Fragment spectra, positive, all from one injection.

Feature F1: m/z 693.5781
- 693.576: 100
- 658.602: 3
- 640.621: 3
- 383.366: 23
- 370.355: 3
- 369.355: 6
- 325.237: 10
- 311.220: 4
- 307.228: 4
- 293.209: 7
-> Best ion formula, uncertain: C46H77O4+. Another ion of the same compound would help confirm this. Estimated probability 0.53. Retention time: 9.0 min.
Fragment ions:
m/z 293.209 C18H29O3+
m/z 307.228 C19H31O3+
m/z 311.220 C18H31O4+
m/z 325.237 C19H33O4+
m/z 369.355 C27H45+
m/z 383.366 C28H47+
m/z 693.576 C46H77O4+ precursor

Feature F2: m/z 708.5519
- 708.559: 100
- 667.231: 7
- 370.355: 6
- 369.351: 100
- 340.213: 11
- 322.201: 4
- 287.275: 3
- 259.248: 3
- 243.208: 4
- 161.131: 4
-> Best ion formula, uncertain: C45H74NO5+. Estimated probability 0.80. Retention time: 8.2 min.
Fragment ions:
m/z 322.201 C18H28NO4+
m/z 340.213 C18H30NO5+
m/z 369.351 C27H45+
m/z 708.559 C45H74NO5+ precursor

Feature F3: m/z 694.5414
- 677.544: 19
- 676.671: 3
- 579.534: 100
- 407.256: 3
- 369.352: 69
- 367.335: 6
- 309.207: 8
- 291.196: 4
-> Best ion formula, uncertain: C37H77NO8P+. Retention time: 8.8 min.

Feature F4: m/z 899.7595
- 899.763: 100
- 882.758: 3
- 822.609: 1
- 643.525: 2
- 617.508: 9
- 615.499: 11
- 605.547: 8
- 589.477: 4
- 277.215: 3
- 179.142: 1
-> Best ion formula, uncertain: C57H103O7+. Retention time: 9.7 min.
Fragment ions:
m/z 179.142 C12H19O+
m/z 277.215 C18H29O2+
m/z 605.547 C39H73O4+
m/z 615.499 C39H67O5+
m/z 643.525 C41H71O5+
m/z 899.763 C57H103O7+ precursor

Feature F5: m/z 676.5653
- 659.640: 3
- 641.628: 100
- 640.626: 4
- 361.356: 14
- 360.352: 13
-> Composition C43H75NNaO3+; not identified further. Another ion of the same compound would help confirm this. Much of the strong signal is not assigned to this ion. Retention time: 9.2 min.

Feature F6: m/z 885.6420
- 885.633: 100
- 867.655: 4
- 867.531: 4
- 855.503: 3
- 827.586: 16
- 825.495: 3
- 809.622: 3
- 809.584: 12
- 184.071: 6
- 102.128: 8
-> Low-mass fragments fit 102.128 C6H16N+. Retention time: 5.7 min.

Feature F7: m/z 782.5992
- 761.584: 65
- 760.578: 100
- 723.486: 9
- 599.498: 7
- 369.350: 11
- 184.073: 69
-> Best ion formula, uncertain: C45H85NO7P+. Retention time: 6.9 min.

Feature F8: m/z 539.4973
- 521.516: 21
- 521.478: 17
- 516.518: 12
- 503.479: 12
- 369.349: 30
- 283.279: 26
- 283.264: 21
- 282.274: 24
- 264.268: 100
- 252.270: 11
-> Precursor loses 2 H2O to 503.479. Retention time: 7.1 min.

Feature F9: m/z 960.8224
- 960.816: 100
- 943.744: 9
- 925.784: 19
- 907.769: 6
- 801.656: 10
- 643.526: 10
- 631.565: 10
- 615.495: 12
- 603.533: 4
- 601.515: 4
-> Precursor loses H2O + NH3 to 925.784. Retention time: 9.2 min.

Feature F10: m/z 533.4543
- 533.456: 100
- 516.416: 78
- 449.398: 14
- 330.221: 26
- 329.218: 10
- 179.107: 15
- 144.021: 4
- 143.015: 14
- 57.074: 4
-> Candidate ion formulas, none certain: C34H61O4+ (score 0.45, explains 44%). Retention time: 8.1 min.

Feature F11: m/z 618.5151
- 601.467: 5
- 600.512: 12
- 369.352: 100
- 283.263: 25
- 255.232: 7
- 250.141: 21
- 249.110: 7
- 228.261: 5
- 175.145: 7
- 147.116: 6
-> Best ion formula, uncertain: C39H69O5+. What was isolated is the M+1 isotope of that ion. Estimated probability 0.76. Retention time: 7.4 min.

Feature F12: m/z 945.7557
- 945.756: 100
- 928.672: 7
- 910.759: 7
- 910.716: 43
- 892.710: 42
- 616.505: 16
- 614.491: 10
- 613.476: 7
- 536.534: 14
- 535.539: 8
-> Best ion formula, uncertain: C57H102NO9+. What was isolated is the M+1 isotope of that ion. Estimated probability 0.59. Retention time: 7.2 min.

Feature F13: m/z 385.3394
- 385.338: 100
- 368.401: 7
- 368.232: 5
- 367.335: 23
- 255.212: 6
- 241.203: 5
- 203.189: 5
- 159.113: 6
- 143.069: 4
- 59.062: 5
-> Candidate ion formulas, none certain: C22H45N2O3+ (score 0.29, explains 56%). Retention time: 5.1 min.

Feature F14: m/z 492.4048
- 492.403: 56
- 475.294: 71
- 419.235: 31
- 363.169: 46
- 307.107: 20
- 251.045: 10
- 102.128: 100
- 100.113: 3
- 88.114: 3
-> Best ion formula, uncertain: C30H54NO4+. This spectrum alone may not be enough to confirm it. Retention time: 5.0 min.

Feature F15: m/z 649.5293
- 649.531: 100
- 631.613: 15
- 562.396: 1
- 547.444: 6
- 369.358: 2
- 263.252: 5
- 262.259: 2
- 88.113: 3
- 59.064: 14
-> Best ion formula, uncertain: C42H69N2O3+. Another ion of the same compound would help confirm this. Retention time: 8.1 min.

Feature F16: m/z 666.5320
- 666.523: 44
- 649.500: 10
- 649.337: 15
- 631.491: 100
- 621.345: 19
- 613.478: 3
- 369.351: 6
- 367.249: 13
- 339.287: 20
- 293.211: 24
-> Best ion formula, uncertain: C39H72NO7+. Retention time: 5.3 min.
Fragment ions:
m/z 293.211 C18H29O3+
m/z 339.287 C21H39O3+
m/z 367.249 C21H35O5+
m/z 369.351 C27H45+
m/z 631.491 C39H67O6+
m/z 649.500 C39H69O7+
m/z 666.523 C39H72NO7+ precursor

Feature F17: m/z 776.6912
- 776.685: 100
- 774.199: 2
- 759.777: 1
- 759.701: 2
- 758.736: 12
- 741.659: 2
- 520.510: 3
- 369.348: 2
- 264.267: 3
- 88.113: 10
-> Precursor loses H2O + NH3 to 741.659. Low-mass fragments fit 88.113 C5H14N+. Retention time: 9.7 min.

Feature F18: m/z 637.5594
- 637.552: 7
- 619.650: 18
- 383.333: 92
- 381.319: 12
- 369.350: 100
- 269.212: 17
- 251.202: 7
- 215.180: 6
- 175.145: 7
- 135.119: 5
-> Best ion formula, uncertain: C43H73O3+. Another ion of the same compound would help confirm this. Estimated probability 0.72. Retention time: 9.3 min.
Fragment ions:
m/z 215.180 C16H23+
m/z 251.202 C16H27O2+
m/z 269.212 C16H29O3+
m/z 369.350 C27H45+
m/z 381.319 C27H41O+
m/z 383.333 C27H43O+
m/z 637.552 C43H73O3+ precursor

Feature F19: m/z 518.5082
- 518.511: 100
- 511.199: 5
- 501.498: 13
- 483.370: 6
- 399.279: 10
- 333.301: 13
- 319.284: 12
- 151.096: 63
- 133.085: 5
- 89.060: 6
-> Best ion formula, uncertain: C31H68NO4+. Estimated probability 0.72. Retention time: 7.4 min.
Structure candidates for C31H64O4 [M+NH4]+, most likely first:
2-[2-(2-pentacosoxyethoxy)ethoxy]ethanol, CCCCCCCCCCCCCCCCCCCCCCCCCOCCOCCOCCO: 0.39
1-[2-[2-(2-dodecoxyethoxy)ethoxy]ethoxy]tridecane, CCCCCCCCCCCCCOCCOCCOCCOCCCCCCCCCCCC: 0.19
not listed: 0.42
Fragment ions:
m/z 151.096 C6H15O4+
m/z 319.284 C18H39O4+
m/z 333.301 C19H41O4+
m/z 518.511 C31H68NO4+ precursor

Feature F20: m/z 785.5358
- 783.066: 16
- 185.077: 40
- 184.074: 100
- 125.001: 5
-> Best ion formula, uncertain: C42H78N2O9P+. Estimated probability 0.77. Retention time: 6.4 min.
Fragment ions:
m/z 125.001 C2H6O4P+
m/z 184.074 C5H15NO4P+

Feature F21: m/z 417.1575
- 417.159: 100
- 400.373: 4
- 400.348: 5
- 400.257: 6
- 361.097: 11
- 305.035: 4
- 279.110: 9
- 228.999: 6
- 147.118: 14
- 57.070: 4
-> Precursor loses C4H8 to 361.097. Low-mass fragments fit 147.118 C11H15+, 57.070 C4H9+. Candidate ion formulas, none certain: C20H25N4O4S+ (score 0.16, explains 80%). Retention time: 5.4 min.

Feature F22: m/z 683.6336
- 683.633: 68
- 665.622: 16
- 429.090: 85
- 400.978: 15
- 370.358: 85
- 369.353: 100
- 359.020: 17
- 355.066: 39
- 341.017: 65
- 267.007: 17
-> Best ion formula, uncertain: C46H83O3+. Retention time: 8.1 min.

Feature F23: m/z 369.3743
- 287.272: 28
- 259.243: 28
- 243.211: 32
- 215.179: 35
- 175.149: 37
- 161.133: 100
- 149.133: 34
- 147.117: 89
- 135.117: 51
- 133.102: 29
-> Low-mass fragments fit 161.133 C12H17+, 149.133 C11H17+, 147.117 C11H15+, 135.117 C10H15+, 133.102 C10H13+. Candidate ion formulas, none certain: C24H49O2+ (score 0.23, explains 64%). Retention time: 8.0 min.

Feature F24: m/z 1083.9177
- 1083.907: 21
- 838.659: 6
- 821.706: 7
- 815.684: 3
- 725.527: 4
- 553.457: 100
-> Best ion formula, uncertain: C70H124NaO6+. Another ion of the same compound would help confirm this. Retention time: 8.3 min.

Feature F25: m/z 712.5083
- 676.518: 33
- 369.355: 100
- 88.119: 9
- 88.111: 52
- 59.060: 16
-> Low-mass fragments fit 88.111 C5H14N+, 59.060 C2H7N2+. Retention time: 5.0 min.

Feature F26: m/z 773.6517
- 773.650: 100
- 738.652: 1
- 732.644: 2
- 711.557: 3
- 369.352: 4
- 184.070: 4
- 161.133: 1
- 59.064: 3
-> Likely formula C44H89N2O6P ([M+H]+, ion C44H90N2O6P+). Retention time: 9.7 min.

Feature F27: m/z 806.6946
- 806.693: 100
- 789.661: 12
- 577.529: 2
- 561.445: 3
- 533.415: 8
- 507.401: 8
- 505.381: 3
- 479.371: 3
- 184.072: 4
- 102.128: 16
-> Low-mass fragments fit 102.128 C6H16N+. Retention time: 8.7 min.

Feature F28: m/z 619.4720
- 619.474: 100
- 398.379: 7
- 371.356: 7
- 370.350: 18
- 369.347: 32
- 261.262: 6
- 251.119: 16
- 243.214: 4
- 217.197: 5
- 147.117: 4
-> Best ion formula, uncertain: C41H63O4+. Another ion of the same compound would help confirm this. Retention time: 7.3 min.

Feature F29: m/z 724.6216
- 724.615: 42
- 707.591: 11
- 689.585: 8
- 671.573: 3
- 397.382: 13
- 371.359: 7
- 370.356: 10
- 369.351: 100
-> Tentatively the lipid CE 20:3;O2 (C47H78O4, [M+NH4]+). Estimated probability 0.58. Retention time: 9.0 min.
Fragment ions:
m/z 369.351 C27H45+
m/z 397.382 C29H49+
m/z 689.585 C47H77O3+

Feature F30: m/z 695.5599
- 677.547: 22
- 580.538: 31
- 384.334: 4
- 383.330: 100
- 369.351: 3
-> Candidate ion formulas, none certain: C40H75N2O7+ (score 0.09, explains 90%). Retention time: 6.7 min.

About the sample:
Organism: Rattus norvegicus
Treatment: caloric restriction 40%
Genotype: high capacity runner
Method: reversed phase LC-QTOF
Material: plasma
Time: 52 weeks of diet
Feeding state: Fed
Dataset: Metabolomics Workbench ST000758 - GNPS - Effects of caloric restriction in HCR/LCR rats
